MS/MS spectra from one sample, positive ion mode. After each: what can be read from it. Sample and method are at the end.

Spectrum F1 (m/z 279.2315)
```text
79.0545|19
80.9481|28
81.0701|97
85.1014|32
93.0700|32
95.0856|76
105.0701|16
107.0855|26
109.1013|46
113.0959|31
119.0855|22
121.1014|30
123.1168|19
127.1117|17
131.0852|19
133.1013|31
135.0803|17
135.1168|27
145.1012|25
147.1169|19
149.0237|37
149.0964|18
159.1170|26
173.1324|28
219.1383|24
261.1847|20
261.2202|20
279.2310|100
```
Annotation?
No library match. No formula scored well. Fragments with one fitting formula: 109.1013 C8H13+, 95.0856 C7H11+, 81.0701 C6H9+. Observed at 9.0 min.

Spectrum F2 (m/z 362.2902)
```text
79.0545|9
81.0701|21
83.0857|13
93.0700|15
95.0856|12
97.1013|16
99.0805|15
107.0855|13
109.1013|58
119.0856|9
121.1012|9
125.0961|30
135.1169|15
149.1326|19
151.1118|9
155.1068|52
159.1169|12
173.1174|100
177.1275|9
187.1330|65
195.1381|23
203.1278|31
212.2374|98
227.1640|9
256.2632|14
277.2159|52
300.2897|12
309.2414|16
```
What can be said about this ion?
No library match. No formula scored well. Fragments with one fitting formula: 173.1174 C9H17O3+, 155.1068 C9H15O2+, 109.1013 C8H13+. Observed at 9.0 min.

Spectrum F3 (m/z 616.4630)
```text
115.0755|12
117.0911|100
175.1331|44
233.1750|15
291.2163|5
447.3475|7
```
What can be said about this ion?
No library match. No formula scored well. Fragments with one fitting formula: 117.0911 C6H13O2+, 115.0755 C6H11O2+. Observed at 9.0 min.

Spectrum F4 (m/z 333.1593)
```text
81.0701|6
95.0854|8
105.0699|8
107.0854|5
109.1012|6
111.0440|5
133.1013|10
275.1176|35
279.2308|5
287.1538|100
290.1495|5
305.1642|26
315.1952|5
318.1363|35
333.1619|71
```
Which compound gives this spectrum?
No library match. No formula scored well. Fragments with one fitting formula: 133.1013 C10H13+, 105.0699 C8H9+, 95.0854 C7H11+. Observed at 9.1 min.

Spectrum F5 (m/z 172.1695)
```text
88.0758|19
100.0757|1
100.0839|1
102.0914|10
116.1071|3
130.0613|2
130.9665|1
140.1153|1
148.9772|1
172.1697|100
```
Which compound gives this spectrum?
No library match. No formula scored well. Fragments with one fitting formula: 116.1071 C6H14NO+, 102.0914 C5H12NO+, 88.0758 C4H10NO+. Observed at 9.1 min.

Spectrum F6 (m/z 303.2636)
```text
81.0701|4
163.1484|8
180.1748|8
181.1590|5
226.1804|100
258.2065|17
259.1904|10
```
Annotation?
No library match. No formula scored well. Observed at 9.2 min.

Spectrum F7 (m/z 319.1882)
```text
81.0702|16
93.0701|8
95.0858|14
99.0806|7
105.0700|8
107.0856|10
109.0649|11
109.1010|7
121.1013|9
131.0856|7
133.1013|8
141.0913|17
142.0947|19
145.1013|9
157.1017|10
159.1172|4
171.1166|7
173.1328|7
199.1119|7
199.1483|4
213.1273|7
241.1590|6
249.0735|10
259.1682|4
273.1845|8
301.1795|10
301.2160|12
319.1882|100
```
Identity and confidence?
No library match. No formula scored well. Fragments with one fitting formula: 141.0913 C8H13O2+, 95.0858 C7H11+, 81.0702 C6H9+. Observed at 9.2 min.

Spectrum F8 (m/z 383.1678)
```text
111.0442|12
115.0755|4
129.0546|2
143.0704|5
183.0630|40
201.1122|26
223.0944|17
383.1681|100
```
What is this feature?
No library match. No formula scored well. Fragments with one fitting formula: 143.0704 C7H11O3+, 115.0755 C6H11O2+, 111.0442 C6H7O2+. Observed at 9.2 min.

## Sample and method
Source given for the study: environmental samples
Mass spectrometer: Q Exactive
Run details: extract: PPL solid phase extraction; material: coral reef seawater dissolved organic matter; setting: coral reef
Study: Coral Reef DOM - HRAMP
Tags: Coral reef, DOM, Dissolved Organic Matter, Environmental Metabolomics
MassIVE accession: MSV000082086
